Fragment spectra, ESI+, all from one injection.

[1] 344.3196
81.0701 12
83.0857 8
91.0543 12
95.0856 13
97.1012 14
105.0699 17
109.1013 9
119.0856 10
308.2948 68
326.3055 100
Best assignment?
By mass alone: 119.0856 C9H11+, 109.1013 C8H13+, 105.0699 C8H9+, 97.1012 C7H13+, 95.0856 C7H11+, 91.0543 C7H7+, 83.0857 C6H11+, 81.0701 C6H9+. Retention 5.1 min.

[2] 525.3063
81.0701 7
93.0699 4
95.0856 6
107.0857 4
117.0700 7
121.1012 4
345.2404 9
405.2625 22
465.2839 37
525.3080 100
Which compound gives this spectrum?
Losses from the precursor: C2H4O2 to 465.2839, C6H12O6 to 345.2404. By mass alone: 121.1012 C9H13+, 117.0700 C9H9+, 107.0857 C8H11+, 95.0856 C7H11+, 93.0699 C7H9+, 81.0701 C6H9+. Candidate ion formulas, none certain: C28H45O9+ 0.24. Retention 5.2 min.

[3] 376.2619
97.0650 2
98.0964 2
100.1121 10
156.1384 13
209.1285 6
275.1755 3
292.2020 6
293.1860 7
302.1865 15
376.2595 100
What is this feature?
Tentatively CC(C)(C)C(=O)Nc1cc(NC(=O)C(C)(C)C)cc(NC(=O)C(C)(C)C)c1 or a related isomer (C21H33N3O3, [M+H]+). Class: Benzene and substituted derivatives. Estimated probability 0.50. Retention 5.1 min.
Peak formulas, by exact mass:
- 376.2595: C21H34N3O3+ precursor
- 302.1865: C17H24N3O2+
- 293.1860: C16H25N2O3+
- 292.2020: C16H26N3O2+
- 275.1755: C16H23N2O2+
- 209.1285: C11H17N2O2+
- 156.1384: C9H18NO+
- 100.1121: C6H14N+
- 98.0964: C6H12N+
- 97.0650: C6H9O+
Chance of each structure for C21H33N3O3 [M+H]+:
- CC(C)(C)C(=O)Nc1cc(NC(=O)C(C)(C)C)cc(NC(=O)C(C)(C)C)c1 18%
- none of these 82%

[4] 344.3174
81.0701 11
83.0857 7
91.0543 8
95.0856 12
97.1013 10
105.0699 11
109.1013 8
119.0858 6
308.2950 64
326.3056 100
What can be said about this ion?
C20H42NO3+; most likely C20H41NO3 as [M+H]+. No structure assigned. A better scan would help confirm this. Estimated probability 0.86. Retention 5.1 min.
Peak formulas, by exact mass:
- 326.3056: C20H40NO2+
- 308.2950: C20H38NO+
- 119.0858: C9H11+
- 109.1013: C8H13+
- 105.0699: C8H9+
- 97.1013: C7H13+
- 95.0856: C7H11+
- 91.0543: C7H7+
- 83.0857: C6H11+
- 81.0701: C6H9+

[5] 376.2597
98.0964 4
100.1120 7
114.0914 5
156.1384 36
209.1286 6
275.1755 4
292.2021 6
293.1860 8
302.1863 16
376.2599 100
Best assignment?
Tentatively CC(C)(C)C(=O)Nc1cc(NC(=O)C(C)(C)C)cc(NC(=O)C(C)(C)C)c1 or a related isomer (C21H33N3O3, [M+H]+). Class: Benzene and substituted derivatives. Estimated probability 0.50. Retention 5.1 min.
Peak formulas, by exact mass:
- 376.2599: C21H34N3O3+ precursor
- 302.1863: C17H24N3O2+
- 293.1860: C16H25N2O3+
- 292.2021: C16H26N3O2+
- 275.1755: C16H23N2O2+
- 209.1286: C11H17N2O2+
- 156.1384: C9H18NO+
- 114.0914: C6H12NO+
- 100.1120: C6H14N+
- 98.0964: C6H12N+
Chance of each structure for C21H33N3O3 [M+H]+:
- CC(C)(C)C(=O)Nc1cc(NC(=O)C(C)(C)C)cc(NC(=O)C(C)(C)C)c1 18%
- none of these 82%

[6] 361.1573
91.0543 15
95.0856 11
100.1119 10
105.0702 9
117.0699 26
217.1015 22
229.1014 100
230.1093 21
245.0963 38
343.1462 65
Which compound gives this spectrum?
C27H21O+; most likely C27H20O as [M+H]+. No structure assigned. Estimated probability 0.79. Retention 5.0 min.
Peak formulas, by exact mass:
- 343.1462: C27H19+
- 245.0963: C18H13O+
- 229.1014: C18H13+
- 217.1015: C17H13+
- 117.0699: C9H9+
- 105.0702: C8H9+
- 95.0856: C7H11+
- 91.0543: C7H7+

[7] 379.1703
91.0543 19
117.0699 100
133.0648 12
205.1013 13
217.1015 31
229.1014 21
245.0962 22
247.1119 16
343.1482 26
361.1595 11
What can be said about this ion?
Tentative composition C27H23O2+. This ion alone may not settle the call. Estimated probability 0.67. Retention 5.2 min.
Peak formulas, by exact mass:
- 361.1595: C27H21O+
- 343.1482: C27H19+
- 247.1119: C18H15O+
- 245.0962: C18H13O+
- 229.1014: C18H13+
- 217.1015: C17H13+
- 205.1013: C16H13+
- 133.0648: C9H9O+
- 117.0699: C9H9+
- 91.0543: C7H7+

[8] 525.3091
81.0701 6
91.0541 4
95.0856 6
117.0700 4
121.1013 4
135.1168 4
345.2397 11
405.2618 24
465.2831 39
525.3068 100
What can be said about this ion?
By mass alone: 121.1013 C9H13+, 117.0700 C9H9+, 95.0856 C7H11+, 81.0701 C6H9+. Candidate ion formulas, none certain: C28H45O9+ 0.10. Retention 5.1 min.

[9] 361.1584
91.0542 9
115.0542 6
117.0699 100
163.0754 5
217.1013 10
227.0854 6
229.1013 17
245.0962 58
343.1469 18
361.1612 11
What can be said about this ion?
Tentative composition C27H21O+. A better scan would help confirm this. Estimated probability 0.65. Retention 5.3 min.
Peak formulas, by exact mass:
- 361.1612: C27H21O+ precursor
- 343.1469: C27H19+
- 245.0962: C18H13O+
- 229.1013: C18H13+
- 227.0854: C18H11+
- 217.1013: C17H13+
- 117.0699: C9H9+
- 115.0542: C9H7+
- 91.0542: C7H7+

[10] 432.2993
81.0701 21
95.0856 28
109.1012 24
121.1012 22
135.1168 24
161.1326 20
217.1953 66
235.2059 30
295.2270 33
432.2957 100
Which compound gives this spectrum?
C22H42NO7+; most likely C22H38O7 as [M+NH4]+. No structure assigned. A better scan would help confirm this. Estimated probability 0.70. Retention 5.2 min.
Peak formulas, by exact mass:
- 432.2957: C22H42NO7+ precursor
- 295.2270: C18H31O3+
- 235.2059: C16H27O+
- 217.1953: C16H25+
- 161.1326: C12H17+
- 135.1168: C10H15+
- 121.1012: C9H13+
- 109.1012: C8H13+
- 95.0856: C7H11+
- 81.0701: C6H9+

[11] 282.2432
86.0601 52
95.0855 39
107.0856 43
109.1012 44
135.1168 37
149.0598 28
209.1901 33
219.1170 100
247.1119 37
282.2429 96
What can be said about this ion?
The ion is C17H32NO2+. Estimated probability 0.99. Retention 5.0 min.
Peak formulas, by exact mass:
- 282.2429: C17H32NO2+ precursor
- 209.1901: C14H25O+
- 135.1168: C10H15+
- 109.1012: C8H13+
- 107.0856: C8H11+
- 95.0855: C7H11+
- 86.0601: C4H8NO+

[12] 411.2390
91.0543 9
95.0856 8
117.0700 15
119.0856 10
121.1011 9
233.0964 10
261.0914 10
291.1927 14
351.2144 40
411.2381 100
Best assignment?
By mass alone: 119.0856 C9H11+, 117.0700 C9H9+, 95.0856 C7H11+, 91.0543 C7H7+. Retention 5.0 min.

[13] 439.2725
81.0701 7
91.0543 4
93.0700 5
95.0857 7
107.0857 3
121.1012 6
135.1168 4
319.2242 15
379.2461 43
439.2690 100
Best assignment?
By mass alone: 107.0857 C8H11+, 95.0857 C7H11+, 93.0700 C7H9+, 91.0543 C7H7+, 81.0701 C6H9+. Retention 5.2 min.

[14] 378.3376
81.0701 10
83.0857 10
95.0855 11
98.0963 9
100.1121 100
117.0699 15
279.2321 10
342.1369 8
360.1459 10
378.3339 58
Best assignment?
C24H44NO2+; most likely C24H43NO2 as [M+H]+. No structure assigned. Estimated probability 0.82. Retention 5.2 min.
Peak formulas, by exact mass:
- 378.3339: C24H44NO2+ precursor
- 279.2321: C18H31O2+
- 117.0699: C9H9+
- 100.1121: C6H14N+
- 98.0963: C6H12N+
- 95.0855: C7H11+
- 83.0857: C6H11+
- 81.0701: C6H9+

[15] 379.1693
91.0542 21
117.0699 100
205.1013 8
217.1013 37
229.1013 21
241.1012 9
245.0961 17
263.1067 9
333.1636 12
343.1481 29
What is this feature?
Tentative composition C27H23O2+. This ion alone may not settle the call. Estimated probability 0.74. Retention 5.1 min.
Peak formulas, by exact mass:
- 343.1481: C27H19+
- 333.1636: C26H21+
- 263.1067: C18H15O2+
- 245.0961: C18H13O+
- 241.1012: C19H13+
- 229.1013: C18H13+
- 217.1013: C17H13+
- 205.1013: C16H13+
- 117.0699: C9H9+
- 91.0542: C7H7+

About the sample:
Species: Marinobacter
Instrument: Q Exactive
Preparation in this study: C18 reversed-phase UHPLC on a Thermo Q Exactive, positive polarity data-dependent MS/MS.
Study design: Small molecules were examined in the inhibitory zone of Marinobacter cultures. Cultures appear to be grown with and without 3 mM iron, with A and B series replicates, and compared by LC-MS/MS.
Study: Bacterial inhibitory zone exp 20190118
Keywords: bacteria
MassIVE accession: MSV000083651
